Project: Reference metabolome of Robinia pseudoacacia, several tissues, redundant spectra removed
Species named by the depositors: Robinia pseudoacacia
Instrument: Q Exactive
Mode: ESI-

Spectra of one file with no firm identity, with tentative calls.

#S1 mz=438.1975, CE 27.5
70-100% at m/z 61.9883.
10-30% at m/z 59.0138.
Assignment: Low-mass fragments fit 59.0138 C2H3O2-. Candidate ion formulas, none certain: C18H32NO11- 0.89. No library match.

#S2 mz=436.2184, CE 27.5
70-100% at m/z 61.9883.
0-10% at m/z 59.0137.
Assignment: Low-mass fragments fit 59.0137 C2H3O2-. Candidate ion formulas, none certain: C19H34NO10- 0.85. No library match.

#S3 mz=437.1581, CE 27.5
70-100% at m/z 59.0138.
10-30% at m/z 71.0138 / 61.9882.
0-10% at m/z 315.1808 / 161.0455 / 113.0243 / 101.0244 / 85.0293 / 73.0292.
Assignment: Low-mass fragments fit 113.0243 C5H5O3-, 101.0244 C4H5O3-, 71.0138 C3H3O2-, 59.0138 C2H3O2-. No formula scored well. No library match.

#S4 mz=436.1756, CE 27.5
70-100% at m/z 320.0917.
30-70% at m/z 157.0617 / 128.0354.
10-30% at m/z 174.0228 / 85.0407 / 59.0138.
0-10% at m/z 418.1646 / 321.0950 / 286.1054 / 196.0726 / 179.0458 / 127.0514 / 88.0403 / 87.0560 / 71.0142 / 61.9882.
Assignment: Candidate ion formulas, none certain: C17H30N3O8S- 0.77. Top candidate: [M-H]- of C17H31N3O8S. Assuming C17H30N3O8S-: fragments: 418.1646 C17H28N3O7S-, 320.0917 C11H18N3O6S-, 286.1054 C11H16N3O6-, 196.0726 C8H10N3O3-, 179.0458 C8H7N2O3-, 157.0617 C6H9N2O3-, 128.0354 C5H6NO3-, 127.0514 C5H7N2O2-, 88.0403 C3H6NO2-, 87.0560 C3H7N2O-, 85.0407 C3H5N2O-, 71.0142 C3H3O2-, 59.0138 C2H3O2-. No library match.

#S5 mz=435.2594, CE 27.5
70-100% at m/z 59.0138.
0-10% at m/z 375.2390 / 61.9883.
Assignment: Best ion formula, uncertain: C21H39O9-.
Peaks:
- m/z 59.0138 C2H3O2-
- m/z 375.2390 C19H35O7-
Candidates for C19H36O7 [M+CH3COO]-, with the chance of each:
- CC(CCC1C(C)CC(O)CC1(C)C)OC1OC(CO)C(O)C(O)C1O (0.06)
- CC(O)CCC1C(C)CC(OC2OC(CO)C(O)C(O)C2O)CC1(C)C (0.05)
- other (0.89)

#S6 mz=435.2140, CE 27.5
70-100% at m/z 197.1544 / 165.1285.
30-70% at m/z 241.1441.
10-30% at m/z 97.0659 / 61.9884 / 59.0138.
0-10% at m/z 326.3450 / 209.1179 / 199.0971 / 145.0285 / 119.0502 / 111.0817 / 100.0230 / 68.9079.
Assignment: Low-mass fragments fit 165.1285 C11H17O-, 111.0817 C7H11O-, 97.0659 C6H9O-, 59.0138 C2H3O2-. No formula scored well. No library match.

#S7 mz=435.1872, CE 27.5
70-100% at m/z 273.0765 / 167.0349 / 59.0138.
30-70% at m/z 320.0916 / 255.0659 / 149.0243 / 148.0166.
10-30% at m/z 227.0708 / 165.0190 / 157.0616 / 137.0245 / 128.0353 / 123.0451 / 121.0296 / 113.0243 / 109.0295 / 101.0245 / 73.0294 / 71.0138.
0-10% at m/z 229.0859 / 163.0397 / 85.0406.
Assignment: Low-mass fragments fit 157.0616 C6H9N2O3-, 149.0243 C8H5O3-, 128.0353 C5H6NO3-, 123.0451 C7H7O2-, 113.0243 C5H5O3-, 109.0295 C6H5O2-, 101.0245 C4H5O3-, 85.0406 C3H5N2O-, 73.0294 C3H5O2-, 71.0138 C3H3O2-, 59.0138 C2H3O2-. No formula scored well. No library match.

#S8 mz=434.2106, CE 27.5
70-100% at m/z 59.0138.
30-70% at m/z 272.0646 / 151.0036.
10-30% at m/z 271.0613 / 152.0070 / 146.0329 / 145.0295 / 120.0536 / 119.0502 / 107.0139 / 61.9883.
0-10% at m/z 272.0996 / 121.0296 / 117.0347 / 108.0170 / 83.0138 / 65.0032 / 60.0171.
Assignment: Low-mass fragments fit 83.0138 C4H3O2-, 59.0138 C2H3O2-. No formula scored well. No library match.

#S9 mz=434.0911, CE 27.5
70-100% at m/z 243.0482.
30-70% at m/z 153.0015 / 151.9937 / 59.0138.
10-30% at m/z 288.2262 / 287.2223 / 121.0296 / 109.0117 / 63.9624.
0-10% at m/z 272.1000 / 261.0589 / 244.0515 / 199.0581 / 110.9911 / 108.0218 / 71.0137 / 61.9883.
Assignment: Low-mass fragments fit 71.0137 C3H3O2-, 59.0138 C2H3O2-. No formula scored well. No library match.

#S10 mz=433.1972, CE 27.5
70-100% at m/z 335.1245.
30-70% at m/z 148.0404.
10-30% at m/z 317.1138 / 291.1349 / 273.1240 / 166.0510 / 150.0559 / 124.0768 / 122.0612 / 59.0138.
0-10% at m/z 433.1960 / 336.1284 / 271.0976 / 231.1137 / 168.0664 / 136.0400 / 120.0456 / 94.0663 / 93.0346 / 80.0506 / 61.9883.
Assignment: Likely formula C22H30N2O7 ([M-H]-, ion C22H29N2O7-).
Peaks:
- m/z 59.0138 C2H3O2-
- m/z 80.0506 C5H6N-
- m/z 93.0346 C6H5O-
- m/z 94.0663 C6H8N-
- m/z 120.0456 C7H6NO-
- m/z 122.0612 C7H8NO-
- m/z 124.0768 C7H10NO-
- m/z 136.0400 C7H6NO2-
- m/z 148.0404 C8H6NO2-
- m/z 150.0559 C8H8NO2-
- m/z 166.0510 C8H8NO3-
- m/z 168.0664 C8H10NO3-
- m/z 231.1137 C13H15N2O2-
- m/z 271.0976 C16H15O4-
- m/z 273.1240 C15H17N2O3-
- m/z 291.1349 C15H19N2O4-
- m/z 317.1138 C16H17N2O5-
- m/z 335.1245 C16H19N2O6-
- m/z 433.1960 C22H29N2O7- (precursor)

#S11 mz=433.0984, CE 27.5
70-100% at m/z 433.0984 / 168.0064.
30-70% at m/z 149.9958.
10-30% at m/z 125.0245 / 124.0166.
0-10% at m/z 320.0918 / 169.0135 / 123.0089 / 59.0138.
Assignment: Best ion formula, uncertain: C17H21O13-.
Peaks:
- m/z 59.0138 C2H3O2-
- m/z 124.0166 C6H4O3-•
- m/z 125.0245 C6H5O3-
- m/z 168.0064 C7H4O5-•
- m/z 433.0984 C17H21O13- (precursor)

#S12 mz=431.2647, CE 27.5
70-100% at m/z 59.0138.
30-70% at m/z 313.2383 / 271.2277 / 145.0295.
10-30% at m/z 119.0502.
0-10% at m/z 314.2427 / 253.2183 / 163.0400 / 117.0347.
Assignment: Best ion formula, uncertain: C22H39O8-.
Peaks:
- m/z 59.0138 C2H3O2-
- m/z 117.0347 C8H5O-
- m/z 119.0502 C8H7O-
- m/z 145.0295 C9H5O2-
- m/z 163.0400 C9H7O3-
- m/z 253.2183 C16H29O2-
- m/z 271.2277 C16H31O3-
- m/z 313.2383 C18H33O4-

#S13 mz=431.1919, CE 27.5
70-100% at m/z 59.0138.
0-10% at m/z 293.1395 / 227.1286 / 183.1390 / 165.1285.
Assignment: Likely formula C20H32O10 ([M-H]-, ion C20H31O10-).
Peaks:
- m/z 59.0138 C2H3O2-
- m/z 165.1285 C11H17O-
- m/z 183.1390 C11H19O2-
- m/z 227.1286 C12H19O4-
- m/z 293.1395 C16H21O5-

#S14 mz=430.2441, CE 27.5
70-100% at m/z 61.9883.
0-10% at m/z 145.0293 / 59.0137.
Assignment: Best ion formula, uncertain: C21H36NO8-.
Peaks:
- m/z 59.0137 C2H3O2-
- m/z 145.0293 C9H5O2-

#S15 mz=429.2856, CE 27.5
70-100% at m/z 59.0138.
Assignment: Best ion formula, uncertain: C23H41O7-.
Peaks:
- m/z 59.0138 C2H3O2-

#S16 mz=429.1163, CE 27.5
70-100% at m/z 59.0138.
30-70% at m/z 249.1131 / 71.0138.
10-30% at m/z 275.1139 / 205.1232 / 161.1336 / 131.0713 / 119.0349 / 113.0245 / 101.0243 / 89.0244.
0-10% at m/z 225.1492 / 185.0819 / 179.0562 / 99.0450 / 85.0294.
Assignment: Low-mass fragments fit 161.1336 C12H17-, 131.0713 C6H11O3-, 113.0245 C5H5O3-, 101.0243 C4H5O3-, 89.0244 C3H5O3-, 85.0294 C4H5O2-, 71.0138 C3H3O2-, 59.0138 C2H3O2-. Possible markers: 89.0244 (lactate). Candidate ion formulas, none certain: C17H21N2O11- 0.12. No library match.

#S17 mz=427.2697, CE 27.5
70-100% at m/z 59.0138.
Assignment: Best ion formula, uncertain: C23H39O7-.
Peaks:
- m/z 59.0138 C2H3O2-

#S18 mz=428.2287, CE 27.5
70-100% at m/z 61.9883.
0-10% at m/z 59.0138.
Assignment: Low-mass fragments fit 59.0138 C2H3O2-. Candidate ion formulas, none certain: C21H34NO8- 0.78. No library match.

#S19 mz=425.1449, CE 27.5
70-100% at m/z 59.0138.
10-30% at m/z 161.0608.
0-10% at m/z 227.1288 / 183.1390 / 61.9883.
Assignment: Best ion formula, uncertain: C20H25O10-.
Peaks:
- m/z 59.0138 C2H3O2-
- m/z 161.0608 C10H9O2-
- m/z 183.1390 C11H19O2-
- m/z 227.1288 C12H19O4-

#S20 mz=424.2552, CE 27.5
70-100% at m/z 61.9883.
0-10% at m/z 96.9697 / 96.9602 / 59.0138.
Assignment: Candidate ion formulas, none certain: C19H38NO9- 0.69. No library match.

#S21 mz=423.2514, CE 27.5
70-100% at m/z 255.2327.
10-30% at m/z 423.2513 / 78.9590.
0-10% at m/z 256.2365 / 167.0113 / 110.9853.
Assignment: [M-H]- of C20H41O7P; a weak lead is CCCCCCCCCCCCCCCC(=O)OCC(O)COP(=O)(O)OC or something close to it.
Peaks:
- m/z 78.9590 O3P-
- m/z 110.9853 CH4O4P-
- m/z 167.0113 C4H8O5P-
- m/z 255.2327 C16H31O2-
- m/z 423.2513 C20H40O7P- (precursor)
Candidates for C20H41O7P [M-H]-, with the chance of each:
- CCCCCCCCCCCCCCCC(=O)OCC(O)COP(=O)(O)OC (0.56)
- CCCCCCCCCCCCCCCC(=O)OC(CO)COP(=O)(O)OC (in silico) (0.04)
- (2-methoxy-3-phosphonooxypropyl) hexadecanoate, CCCCCCCCCCCCCCCC(=O)OCC(COP(=O)(O)O)OC (0.04)
- other (0.36)

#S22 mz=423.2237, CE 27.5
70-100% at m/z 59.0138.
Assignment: Low-mass fragments fit 59.0138 C2H3O2-. Candidate ion formulas, none certain: C20H31N4O6- 0.11. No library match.
